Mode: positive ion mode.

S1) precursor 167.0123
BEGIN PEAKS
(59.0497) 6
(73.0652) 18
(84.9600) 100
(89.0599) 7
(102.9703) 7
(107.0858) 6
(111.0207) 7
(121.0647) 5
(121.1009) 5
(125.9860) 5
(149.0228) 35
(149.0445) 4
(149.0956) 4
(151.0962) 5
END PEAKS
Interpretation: Likely inorganic or metal-containing ion. A better scan would help confirm this. Estimated probability 0.78. Eluted at 7.5 min.

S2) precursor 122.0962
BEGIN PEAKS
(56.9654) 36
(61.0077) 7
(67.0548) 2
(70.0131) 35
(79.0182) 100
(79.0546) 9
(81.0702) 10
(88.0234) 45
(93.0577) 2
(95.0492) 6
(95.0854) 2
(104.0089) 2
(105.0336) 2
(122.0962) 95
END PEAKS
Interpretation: The ion is C8H12N+. A better scan would help confirm this. Much of the strong signal is not assigned to this ion. Eluted at 7.5 min.

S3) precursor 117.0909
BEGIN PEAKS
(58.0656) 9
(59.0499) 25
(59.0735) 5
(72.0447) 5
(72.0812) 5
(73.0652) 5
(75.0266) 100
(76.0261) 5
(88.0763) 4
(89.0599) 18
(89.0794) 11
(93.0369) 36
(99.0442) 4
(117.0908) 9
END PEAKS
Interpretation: Fragments: 89.0599 C4H9O2+, 59.0499 C3H7O+. Likely formula C6H12O2 ([M+H]+, ion C6H13O2+). Much of the strong signal is not assigned to this ion. Eluted at 7.5 min.

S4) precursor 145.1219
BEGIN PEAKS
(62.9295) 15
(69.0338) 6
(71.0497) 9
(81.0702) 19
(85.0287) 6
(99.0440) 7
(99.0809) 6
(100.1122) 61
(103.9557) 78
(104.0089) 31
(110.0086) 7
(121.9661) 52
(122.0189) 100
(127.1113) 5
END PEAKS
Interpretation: Likely formula C8H16O2 ([M+H]+, ion C8H17O2+). Much of the strong signal is not assigned to this ion. Eluted at 7.5 min.

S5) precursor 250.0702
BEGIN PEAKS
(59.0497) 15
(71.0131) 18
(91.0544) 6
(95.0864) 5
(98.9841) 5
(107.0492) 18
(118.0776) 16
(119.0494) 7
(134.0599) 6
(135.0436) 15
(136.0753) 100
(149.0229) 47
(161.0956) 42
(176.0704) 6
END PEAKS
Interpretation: Main product ions: 149.0229 C8H5O3+, 136.0753 C8H10NO+. Ion formula probably C12H12NO5+. Estimated probability 0.63. Eluted at 7.5 min.

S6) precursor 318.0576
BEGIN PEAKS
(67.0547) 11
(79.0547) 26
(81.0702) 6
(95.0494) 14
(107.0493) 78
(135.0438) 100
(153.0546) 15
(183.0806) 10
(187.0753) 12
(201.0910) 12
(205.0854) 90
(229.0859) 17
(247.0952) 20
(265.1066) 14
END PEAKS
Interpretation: Likely formula C13H13NO7 ([M+Na]+, ion C13H13NNaO7+). Likely class: Carboxylic acids and derivatives. Another ion of the same compound would help confirm this. Estimated probability 0.85. Eluted at 7.6 min.

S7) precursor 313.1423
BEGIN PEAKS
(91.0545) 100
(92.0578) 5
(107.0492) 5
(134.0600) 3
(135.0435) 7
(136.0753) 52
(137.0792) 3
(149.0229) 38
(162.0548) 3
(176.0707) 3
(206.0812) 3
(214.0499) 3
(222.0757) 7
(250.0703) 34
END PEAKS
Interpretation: Fragment formulas: 149.0229 C8H5O3+, 91.0545 C7H7+. [M+H]+ of C19H20O4; a weak lead is Benzyl butyl phthalate, CCCCOC(=O)c1ccccc1C(=O)OCc1ccccc1 or something close to it. Likely class: Benzene and substituted derivatives. Estimated probability 0.60. Eluted at 7.6 min.
Possible structures for C19H20O4 [M+H]+ (probability): Benzyl butyl phthalate, CCCCOC(=O)c1ccccc1C(=O)OCc1ccccc1 (39%) | none of these (61%)

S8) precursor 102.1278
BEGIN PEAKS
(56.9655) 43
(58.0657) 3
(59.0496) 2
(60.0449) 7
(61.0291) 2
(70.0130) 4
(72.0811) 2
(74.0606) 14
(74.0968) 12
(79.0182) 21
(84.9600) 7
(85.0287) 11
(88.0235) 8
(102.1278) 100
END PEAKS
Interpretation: Fragments: 74.0968 C4H12N+, 72.0811 C4H10N+, 58.0657 C3H8N+. Ion formula probably C6H16N+. Eluted at 7.6 min.

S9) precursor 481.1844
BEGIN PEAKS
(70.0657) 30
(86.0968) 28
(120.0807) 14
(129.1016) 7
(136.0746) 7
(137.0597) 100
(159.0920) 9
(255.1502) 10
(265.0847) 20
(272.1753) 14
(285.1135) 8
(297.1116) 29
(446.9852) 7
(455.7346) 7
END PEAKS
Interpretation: Low-mass fragments fit 159.0920 C10H11N2+, 120.0807 C8H10N+, 86.0968 C5H12N+, 70.0657 C4H8N+. Possible markers: 86.0968 (leucine or isoleucine immonium), 70.0657 (proline immonium). Eluted at 7.6 min.

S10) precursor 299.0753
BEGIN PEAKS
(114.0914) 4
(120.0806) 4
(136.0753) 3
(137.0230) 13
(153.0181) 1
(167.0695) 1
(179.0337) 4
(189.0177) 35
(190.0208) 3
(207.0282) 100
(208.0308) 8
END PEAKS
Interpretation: Assigned ions: 207.0282 C10H7O5+, 137.0230 C7H5O3+. Ion formula probably C13H15O8+. Estimated probability 0.58. Eluted at 7.6 min.

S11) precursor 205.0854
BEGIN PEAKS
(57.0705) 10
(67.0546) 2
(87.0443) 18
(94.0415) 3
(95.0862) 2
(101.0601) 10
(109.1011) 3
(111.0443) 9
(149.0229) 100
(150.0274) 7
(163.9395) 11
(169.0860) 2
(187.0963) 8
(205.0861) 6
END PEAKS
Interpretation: [M+H-H2O]+ of C12H14O4; best candidate, uncertain: Monobutyl phthalate, CCCCOC(=O)c1ccccc1C(=O)O. Estimated probability 0.64. Eluted at 7.6 min.
Possible structures for C12H14O4 [M+H-H2O]+ (probability): Monobutyl phthalate, CCCCOC(=O)c1ccccc1C(=O)O (64%) | none of these (36%)

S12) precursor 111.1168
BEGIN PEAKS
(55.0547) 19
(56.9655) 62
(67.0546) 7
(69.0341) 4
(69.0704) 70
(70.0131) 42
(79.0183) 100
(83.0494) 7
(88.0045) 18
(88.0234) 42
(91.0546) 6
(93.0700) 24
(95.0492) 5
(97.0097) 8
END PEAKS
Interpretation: Ion formula probably C8H15+. A better scan would help confirm this. Much of the strong signal is not assigned to this ion. Eluted at 7.6 min.

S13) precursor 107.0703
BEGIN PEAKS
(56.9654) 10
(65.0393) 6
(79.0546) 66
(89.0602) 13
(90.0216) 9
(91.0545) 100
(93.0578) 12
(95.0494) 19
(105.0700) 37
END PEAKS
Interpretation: The ion is C4H11O3+. A better scan would help confirm this. Much of the strong signal is not assigned to this ion. Eluted at 7.6 min.

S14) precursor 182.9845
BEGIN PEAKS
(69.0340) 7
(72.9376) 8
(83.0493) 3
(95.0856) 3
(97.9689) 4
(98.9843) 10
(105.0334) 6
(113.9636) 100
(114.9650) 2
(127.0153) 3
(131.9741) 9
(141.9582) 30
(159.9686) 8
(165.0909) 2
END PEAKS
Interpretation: Likely inorganic or metal-containing ion. Estimated probability 0.80. Eluted at 7.6 min.

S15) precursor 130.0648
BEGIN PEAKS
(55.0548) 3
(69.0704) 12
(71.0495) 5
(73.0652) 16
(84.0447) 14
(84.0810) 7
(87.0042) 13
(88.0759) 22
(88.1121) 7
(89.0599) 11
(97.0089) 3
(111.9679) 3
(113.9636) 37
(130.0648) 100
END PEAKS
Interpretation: Ion formula probably C9H8N+. The call may need more than this one scan. Eluted at 7.7 min.

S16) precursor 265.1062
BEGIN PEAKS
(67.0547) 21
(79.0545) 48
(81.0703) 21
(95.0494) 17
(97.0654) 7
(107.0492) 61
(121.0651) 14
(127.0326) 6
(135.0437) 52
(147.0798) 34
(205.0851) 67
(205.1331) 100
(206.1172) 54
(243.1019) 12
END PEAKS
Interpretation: Fragments: 205.0851 C12H13O3+, 107.0492 C7H7O+. The ion is C14H17O5+. Estimated probability 0.99. Eluted at 7.7 min.

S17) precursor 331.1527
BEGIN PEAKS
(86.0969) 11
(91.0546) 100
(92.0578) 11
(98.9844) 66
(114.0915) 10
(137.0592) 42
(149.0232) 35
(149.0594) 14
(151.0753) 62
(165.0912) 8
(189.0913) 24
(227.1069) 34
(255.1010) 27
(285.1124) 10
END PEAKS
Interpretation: Low-mass fragments fit 114.0915 C6H12NO+, 91.0546 C7H7+, 86.0969 C5H12N+. Possible markers: 91.0546 (benzyl or tropylium). Eluted at 7.7 min.

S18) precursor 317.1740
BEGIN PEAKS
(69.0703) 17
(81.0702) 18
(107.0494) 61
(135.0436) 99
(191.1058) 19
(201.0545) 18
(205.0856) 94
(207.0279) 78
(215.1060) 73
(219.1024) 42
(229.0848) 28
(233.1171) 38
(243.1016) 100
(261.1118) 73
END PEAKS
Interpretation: Assigned ions: 243.1016 C15H15O3+, 205.0856 C12H13O3+, 135.0436 C8H7O2+. Likely formula C19H24O4 ([M+H]+, ion C19H25O4+). Estimated probability 0.80. Eluted at 7.7 min.
Possible structures for C19H24O4 [M+H]+ (probability): chaetopyranin, CC(C)=CCc1cc2c(c(C=O)c1O)CCC(C=CC(C)O)O2 (8%) | Asperanin A, CC=CC(O)C1CCc2c(cc(CC=C(C)C)c(O)c2C=O)O1 (3%) | none of these (89%)

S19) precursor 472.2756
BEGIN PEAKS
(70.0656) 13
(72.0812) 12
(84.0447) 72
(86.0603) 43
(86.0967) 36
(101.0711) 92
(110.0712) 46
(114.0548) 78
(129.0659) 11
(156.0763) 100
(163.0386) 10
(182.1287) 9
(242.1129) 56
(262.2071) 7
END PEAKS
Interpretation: Assigned ions: 156.0763 C6H10N3O2+, 114.0548 C5H8NO2+, 101.0711 C4H9N2O+, 84.0447 C4H6NO+. Ion formula probably C21H38N5O7+. Estimated probability 0.51. Eluted at 7.7 min.

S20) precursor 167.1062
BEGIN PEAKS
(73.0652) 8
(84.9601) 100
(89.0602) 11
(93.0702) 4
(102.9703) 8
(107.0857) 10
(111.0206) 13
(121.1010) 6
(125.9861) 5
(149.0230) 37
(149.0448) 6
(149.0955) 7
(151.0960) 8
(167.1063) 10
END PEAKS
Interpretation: Fragments: 107.0857 C8H11+, 73.0652 C4H9O+. Likely formula C10H14O2 ([M+H]+, ion C10H15O2+). Much of the strong signal is not assigned to this ion. Eluted at 7.7 min.

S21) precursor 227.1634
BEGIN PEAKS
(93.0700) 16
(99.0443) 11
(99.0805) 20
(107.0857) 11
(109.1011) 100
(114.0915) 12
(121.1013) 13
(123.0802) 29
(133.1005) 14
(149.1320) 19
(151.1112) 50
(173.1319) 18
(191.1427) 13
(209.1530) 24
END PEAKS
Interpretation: Main product ions: 209.1530 C13H21O2+, 151.1112 C10H15O+, 149.1320 C11H17+, 123.0802 C8H11O+, 109.1011 C8H13+, 99.0805 C6H11O+. Likely formula C13H22O3 ([M+H]+, ion C13H23O3+). Estimated probability 0.88. Eluted at 7.7 min.
Possible structures for C13H22O3 [M+H]+ (probability): 6,6-dimethyl-2,5,10-undecanetrione, CC(=O)CCCC(C)(C)C(=O)CCC(C)=O (19%) | none of these (81%)

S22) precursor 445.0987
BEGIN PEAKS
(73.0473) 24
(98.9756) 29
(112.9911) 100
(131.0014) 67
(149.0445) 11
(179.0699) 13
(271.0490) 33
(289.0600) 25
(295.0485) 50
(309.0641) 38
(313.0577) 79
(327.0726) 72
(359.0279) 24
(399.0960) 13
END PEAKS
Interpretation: Precursor loses CH2O2 to 399.0960, C5H8O4 to 313.0577. Eluted at 7.7 min.

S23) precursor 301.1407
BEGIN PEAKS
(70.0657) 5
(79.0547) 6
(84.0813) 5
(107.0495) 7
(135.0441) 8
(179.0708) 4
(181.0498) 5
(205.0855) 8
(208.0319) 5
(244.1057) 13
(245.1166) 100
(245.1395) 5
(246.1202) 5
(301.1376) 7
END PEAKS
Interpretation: Fragments: 245.1166 C15H17O3+, 205.0855 C12H13O3+, 181.0498 C9H9O4+, 135.0441 C8H7O2+, 107.0495 C7H7O+, 79.0547 C6H7+. Ion formula probably C16H22NaO4+. Estimated probability 0.57. Eluted at 7.8 min.

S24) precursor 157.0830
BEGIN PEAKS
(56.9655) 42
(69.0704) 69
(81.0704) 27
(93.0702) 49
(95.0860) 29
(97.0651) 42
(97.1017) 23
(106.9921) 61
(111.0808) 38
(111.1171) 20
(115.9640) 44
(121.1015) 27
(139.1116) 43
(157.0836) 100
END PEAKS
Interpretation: Ion formula probably C6H14NaO3+. A better scan would help confirm this. Much of the strong signal is not assigned to this ion. Eluted at 7.8 min.

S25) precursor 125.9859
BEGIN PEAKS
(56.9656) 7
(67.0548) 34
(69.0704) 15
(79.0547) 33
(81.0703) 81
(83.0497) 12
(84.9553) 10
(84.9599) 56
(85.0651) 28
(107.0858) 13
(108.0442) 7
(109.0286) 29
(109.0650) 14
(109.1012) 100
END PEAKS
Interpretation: Not annotated. Eluted at 7.8 min.

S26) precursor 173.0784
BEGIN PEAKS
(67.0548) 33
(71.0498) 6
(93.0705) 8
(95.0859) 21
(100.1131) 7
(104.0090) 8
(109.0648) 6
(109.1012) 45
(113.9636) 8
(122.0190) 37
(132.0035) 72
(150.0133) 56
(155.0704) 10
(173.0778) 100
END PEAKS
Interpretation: Ion formula probably C6H14NaO4+. The call may need more than this one scan. Much of the strong signal is not assigned to this ion. Eluted at 7.8 min.

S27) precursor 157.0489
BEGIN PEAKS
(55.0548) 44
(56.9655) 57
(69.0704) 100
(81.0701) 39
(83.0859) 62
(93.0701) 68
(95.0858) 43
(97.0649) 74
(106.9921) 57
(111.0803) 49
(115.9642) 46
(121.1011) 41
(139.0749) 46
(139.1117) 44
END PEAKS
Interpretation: Ion formula probably C7H9O4+. A better scan would help confirm this. Much of the strong signal is not assigned to this ion. Eluted at 7.8 min.

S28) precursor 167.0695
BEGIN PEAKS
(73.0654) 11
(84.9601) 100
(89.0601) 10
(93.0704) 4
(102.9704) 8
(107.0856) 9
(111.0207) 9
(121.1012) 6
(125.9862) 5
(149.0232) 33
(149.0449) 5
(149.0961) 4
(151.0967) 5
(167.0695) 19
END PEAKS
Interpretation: Likely formula C9H10O3 ([M+H]+, ion C9H11O3+). Much of the strong signal is not assigned to this ion. Eluted at 7.8 min.

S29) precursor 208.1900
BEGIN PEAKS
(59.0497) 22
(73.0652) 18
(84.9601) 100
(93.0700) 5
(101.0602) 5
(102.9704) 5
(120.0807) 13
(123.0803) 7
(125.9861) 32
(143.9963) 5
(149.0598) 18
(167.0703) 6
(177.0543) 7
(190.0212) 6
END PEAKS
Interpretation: Ion formula probably C10H26NO3+. A better scan would help confirm this. Much of the strong signal is not assigned to this ion. Eluted at 7.8 min.

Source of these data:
The study covers: Bacteria, Fungi
Instrument: Q Exactive Plus
Sample: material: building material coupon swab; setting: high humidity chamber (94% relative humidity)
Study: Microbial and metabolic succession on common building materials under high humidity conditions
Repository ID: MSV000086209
